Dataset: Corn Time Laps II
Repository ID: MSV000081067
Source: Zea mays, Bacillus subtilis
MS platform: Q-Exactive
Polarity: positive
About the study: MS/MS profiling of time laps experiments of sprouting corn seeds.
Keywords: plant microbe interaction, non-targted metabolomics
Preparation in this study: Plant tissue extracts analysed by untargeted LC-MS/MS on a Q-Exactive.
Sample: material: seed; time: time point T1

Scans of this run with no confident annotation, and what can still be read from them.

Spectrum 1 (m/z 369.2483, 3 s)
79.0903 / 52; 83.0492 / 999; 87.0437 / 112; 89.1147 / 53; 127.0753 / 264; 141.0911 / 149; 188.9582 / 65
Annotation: Ion C17H37O8+, likely [M+H]+ of C17H36O8; structure open. Estimated probability 0.80.
Candidates for C17H36O8 [M+H]+, with the chance of each: 0.30 pentaerythritol propoxylate (5/4 PO/OH), CC(O)COCC(COCC(C)O)(COCC(C)O)COCC(C)O; 0.14 OCCCOCC(COCCCO)(COCCCO)COCCCO; 0.04 COCCOCC(COCCOC)(COCCOC)COCCOC; 0.03 CC(CO)OCC(COC(C)CO)(COC(C)CO)COC(C)CO; 0.49 something else
Peak assignments: 83.0492 C5H7O+; 87.0437 C4H7O2+; 127.0753 C7H11O2+; 141.0911 C8H13O2+

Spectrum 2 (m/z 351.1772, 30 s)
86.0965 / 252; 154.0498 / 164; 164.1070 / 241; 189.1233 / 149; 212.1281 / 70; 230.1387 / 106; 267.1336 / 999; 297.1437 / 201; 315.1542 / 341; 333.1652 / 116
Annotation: Ion C14H27N2O8+, likely [M+H]+ of C14H26N2O8; structure open. A better scan would help confirm this. Estimated probability 0.79.
Peak assignments: 86.0965 C5H12N+; 154.0498 C7H8NO3+; 164.1070 C10H14NO+; 189.1233 C8H17N2O3+; 212.1281 C11H18NO3+; 230.1387 C11H20NO4+; 267.1336 C13H19N2O4+ loss of CH8O4; 297.1437 C14H21N2O5+ loss of 3 H2O; 315.1542 C14H23N2O6+ loss of 2 H2O; 333.1652 C14H25N2O7+ loss of H2O

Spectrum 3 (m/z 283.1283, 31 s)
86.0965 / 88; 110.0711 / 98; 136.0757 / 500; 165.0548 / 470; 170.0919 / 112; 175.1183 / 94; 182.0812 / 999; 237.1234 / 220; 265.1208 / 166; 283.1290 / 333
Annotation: Tentatively Thr-Tyr, CC(O)C(N)C(=O)NC(Cc1ccc(O)cc1)C(=O)O or a related isomer (C13H18N2O5, [M+H]+). Estimated probability 0.66.
Candidates for C13H18N2O5 [M+H]+, with the chance of each: 0.66 Thr-Tyr, CC(O)C(N)C(=O)NC(Cc1ccc(O)cc1)C(=O)O; 0.34 something else
Peak assignments: 86.0965 C5H12N+; 136.0757 C8H10NO+; 165.0548 C9H9O3+; 182.0812 C9H12NO3+; 237.1234 C12H17N2O3+ loss of CH2O2; 283.1290 precursor

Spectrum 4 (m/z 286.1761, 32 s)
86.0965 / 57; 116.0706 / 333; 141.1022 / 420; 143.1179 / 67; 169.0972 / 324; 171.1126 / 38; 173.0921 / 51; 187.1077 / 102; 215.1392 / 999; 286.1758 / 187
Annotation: Tentatively Ala-Pro-Val, CC(N)C(=O)N1CCCC1C(=O)NC(C(=O)O)C(C)C or a related isomer (C13H23N3O4, [M+H]+). Estimated probability 0.68.
Candidates for C13H23N3O4 [M+H]+, with the chance of each: 0.68 Ala-Pro-Val, CC(N)C(=O)N1CCCC1C(=O)NC(C(=O)O)C(C)C; 0.32 something else
Peak assignments: 86.0965 C5H12N+; 116.0706 C5H10NO2+; 141.1022 C7H13N2O+; 143.1179 C7H15N2O+; 169.0972 C8H13N2O2+; 173.0921 C7H13N2O3+; 187.1077 C8H15N2O3+ loss of C5H9NO; 215.1392 C10H19N2O3+ loss of C3H5NO; 286.1758 precursor

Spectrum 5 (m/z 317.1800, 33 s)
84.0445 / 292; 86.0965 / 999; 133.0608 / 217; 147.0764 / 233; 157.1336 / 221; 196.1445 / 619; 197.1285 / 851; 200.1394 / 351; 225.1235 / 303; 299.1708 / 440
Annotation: Tentatively Gln-Leu-Gly, CC(C)CC(NC(=O)C(N)CCC(N)=O)C(=O)NCC(=O)O or a related isomer (C13H24N4O5, [M+H]+). Estimated probability 0.50.
Candidates for C13H24N4O5 [M+H]+, with the chance of each: 0.26 Gln-Leu-Gly, CC(C)CC(NC(=O)C(N)CCC(N)=O)C(=O)NCC(=O)O; 0.74 something else
Peak assignments: 84.0445 C4H6NO+; 86.0965 C5H12N+; 133.0608 C4H9N2O3+; 147.0764 C5H11N2O3+; 157.1336 C8H17N2O+; 196.1445 C10H18N3O+; 197.1285 C10H17N2O2+; 200.1394 C9H18N3O2+; 225.1235 C11H17N2O3+ loss of C2H8N2O2; 299.1708 C13H23N4O4+ loss of H2O

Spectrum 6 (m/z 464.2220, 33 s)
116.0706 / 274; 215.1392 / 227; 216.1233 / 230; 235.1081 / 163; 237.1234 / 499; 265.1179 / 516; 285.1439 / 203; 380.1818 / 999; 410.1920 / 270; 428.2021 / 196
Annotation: Neutral losses: 2 H2O to 428.2021, 3 H2O to 410.1920. Low-mass fragments fit 116.0706 C5H10NO2+. Ranked ion formulas (unconfirmed): C23H34N3O5S+, score 0.19. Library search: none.

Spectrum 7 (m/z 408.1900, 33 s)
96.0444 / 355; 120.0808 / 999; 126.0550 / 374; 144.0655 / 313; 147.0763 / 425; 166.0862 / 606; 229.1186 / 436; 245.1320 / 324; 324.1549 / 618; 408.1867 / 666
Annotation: Ion formula probably C18H26N5O6+. A better scan would help confirm this. Estimated probability 0.52.
Candidates for C18H25N5O6 [M+H]+, with the chance of each: 0.29 Phe-Asn-Gln, NC(=O)CCC(NC(=O)C(CC(N)=O)NC(=O)C(N)Cc1ccccc1)C(=O)O; 0.71 something else
Peak assignments: 96.0444 C5H6NO+; 120.0808 C8H10N+; 126.0550 C6H8NO2+; 144.0655 C6H10NO3+; 147.0763 C5H11N2O3+; 166.0862 C9H12NO2+; 229.1186 C10H17N2O4+; 324.1549 C15H22N3O5+ loss of C3H4N2O; 408.1867 precursor

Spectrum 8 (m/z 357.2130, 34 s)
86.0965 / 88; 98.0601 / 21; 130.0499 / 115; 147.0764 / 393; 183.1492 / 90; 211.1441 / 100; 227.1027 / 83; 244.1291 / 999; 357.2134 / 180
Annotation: Tentatively Ile-Pro-Gln, CCC(C)C(N)C(=O)N1CCCC1C(=O)NC(CCC(N)=O)C(=O)O or a related isomer (C16H28N4O5, [M+H]+). Estimated probability 0.52.
Candidates for C16H28N4O5 [M+H]+, with the chance of each: 0.26 Ile-Pro-Gln, CCC(C)C(N)C(=O)N1CCCC1C(=O)NC(CCC(N)=O)C(=O)O; 0.15 Leu-Pro-Gln, CC(C)CC(N)C(=O)N1CCCC1C(=O)NC(CCC(N)=O)C(=O)O; 0.59 something else
Peak assignments: 86.0965 C5H12N+; 130.0499 C5H8NO3+; 147.0764 C5H11N2O3+; 183.1492 C10H19N2O+; 211.1441 C11H19N2O2+; 227.1027 C10H15N2O4+; 244.1291 C10H18N3O4+; 357.2134 precursor

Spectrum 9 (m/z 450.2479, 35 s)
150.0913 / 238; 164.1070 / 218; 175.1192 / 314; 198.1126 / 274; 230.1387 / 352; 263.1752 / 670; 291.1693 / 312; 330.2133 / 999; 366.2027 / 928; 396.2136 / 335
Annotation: Ion formula probably C19H36N3O9+. A better scan would help confirm this. Estimated probability 0.71.
Peak assignments: 150.0913 C9H12NO+; 164.1070 C10H14NO+; 198.1126 C10H16NO3+; 230.1387 C11H20NO4+; 291.1693 C16H23N2O3+; 366.2027 C18H28N3O5+ loss of CH8O4; 396.2136 C19H30N3O6+ loss of 3 H2O

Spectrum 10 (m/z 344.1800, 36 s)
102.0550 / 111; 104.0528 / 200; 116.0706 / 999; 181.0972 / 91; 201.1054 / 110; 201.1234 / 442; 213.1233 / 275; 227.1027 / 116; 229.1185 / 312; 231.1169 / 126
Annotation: Tentatively Val-Glu-Pro, CC(C)C(N)C(=O)NC(CCC(=O)O)C(=O)N1CCCC1C(=O)O or a related isomer (C15H25N3O6, [M+H]+). Estimated probability 0.61.
Candidates for C15H25N3O6 [M+H]+, with the chance of each: 0.61 Val-Glu-Pro, CC(C)C(N)C(=O)NC(CCC(=O)O)C(=O)N1CCCC1C(=O)O; 0.07 Glu-Val-Pro, CC(C)C(NC(=O)C(N)CCC(=O)O)C(=O)N1CCCC1C(=O)O; 0.32 something else
Peak assignments: 102.0550 C4H8NO2+; 116.0706 C5H10NO2+; 181.0972 C9H13N2O2+; 201.1234 C9H17N2O3+; 213.1233 C10H17N2O3+; 227.1027 C10H15N2O4+; 229.1185 C10H17N2O4+

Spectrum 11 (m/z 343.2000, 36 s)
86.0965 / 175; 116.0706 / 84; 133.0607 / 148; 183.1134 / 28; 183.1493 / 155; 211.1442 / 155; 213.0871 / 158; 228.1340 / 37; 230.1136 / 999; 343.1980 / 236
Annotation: Ion C15H27N4O5+, likely [M+H]+ of C15H26N4O5; structure open. Estimated probability 0.79.
Candidates for C15H26N4O5 [M+H]+, with the chance of each: 0.09 Ile-Pro-Asn, CCC(C)C(N)C(=O)N1CCCC1C(=O)NC(CC(N)=O)C(=O)O; 0.04 Ile-Asn-Pro, CCC(C)C(N)C(=O)NC(CC(N)=O)C(=O)N1CCCC1C(=O)O; 0.03 Leu-Asn-Pro, CC(C)CC(N)C(=O)NC(CC(N)=O)C(=O)N1CCCC1C(=O)O; 0.84 something else
Peak assignments: 86.0965 C5H12N+; 116.0706 C5H10NO2+; 133.0607 C4H9N2O3+; 183.1493 C10H19N2O+; 211.1442 C11H19N2O2+; 213.0871 C9H13N2O4+; 230.1136 C9H16N3O4+; 343.1980 precursor

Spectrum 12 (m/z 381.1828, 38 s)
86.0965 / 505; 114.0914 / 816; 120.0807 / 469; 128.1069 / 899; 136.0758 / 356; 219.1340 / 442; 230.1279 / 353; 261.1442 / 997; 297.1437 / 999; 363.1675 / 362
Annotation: Low-mass fragments fit 120.0807 C8H10N+, 86.0965 C5H12N+. Often a marker: 120.0807 (phenylalanine immonium), 86.0965 (leucine or isoleucine immonium); isomers are possible. Formula: undetermined. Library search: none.

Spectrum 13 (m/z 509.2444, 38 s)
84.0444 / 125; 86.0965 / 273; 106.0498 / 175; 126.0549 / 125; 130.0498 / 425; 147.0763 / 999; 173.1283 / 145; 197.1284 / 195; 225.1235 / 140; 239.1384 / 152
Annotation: Ion formula probably C20H37N4O11+. Estimated probability 0.52.
Peak assignments: 84.0444 C4H6NO+; 86.0965 C5H12N+; 106.0498 C3H8NO3+; 126.0549 C6H8NO2+; 130.0498 C5H8NO3+; 147.0763 C5H11N2O3+; 173.1283 C8H17N2O2+; 197.1284 C10H17N2O2+; 225.1235 C11H17N2O3+; 239.1384 C12H19N2O3+

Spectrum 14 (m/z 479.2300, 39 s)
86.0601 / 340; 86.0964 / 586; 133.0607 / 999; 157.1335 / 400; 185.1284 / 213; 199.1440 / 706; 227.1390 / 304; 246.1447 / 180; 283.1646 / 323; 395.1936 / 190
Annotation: Ion formula probably C19H35N4O10+. Estimated probability 0.59.
Peak assignments: 86.0601 C4H8NO+; 86.0964 C5H12N+; 133.0607 C4H9N2O3+; 157.1335 C8H17N2O+; 185.1284 C9H17N2O2+; 199.1440 C10H19N2O2+; 227.1390 C11H19N2O3+; 246.1447 C10H20N3O4+; 283.1646 C14H23N2O4+

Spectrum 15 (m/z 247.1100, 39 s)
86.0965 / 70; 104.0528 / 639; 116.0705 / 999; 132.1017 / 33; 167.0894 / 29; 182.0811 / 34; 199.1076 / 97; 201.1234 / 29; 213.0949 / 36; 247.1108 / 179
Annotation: [M+H]+ of C10H18N2O3S; probably Methionylproline, CSCCC(N)C(=O)N1CCCC1C(=O)O or a near isomer. Likely class: Carboxylic acids and derivatives. Estimated probability 0.78.
Candidates for C10H18N2O3S [M+H]+, with the chance of each: 0.78 Methionylproline, CSCCC(N)C(=O)N1CCCC1C(=O)O; 0.22 something else
Peak assignments: 86.0965 C5H12N+; 104.0528 C4H10NS+; 116.0705 C5H10NO2+; 199.1076 C9H15N2O3+ loss of CH4S; 247.1108 precursor
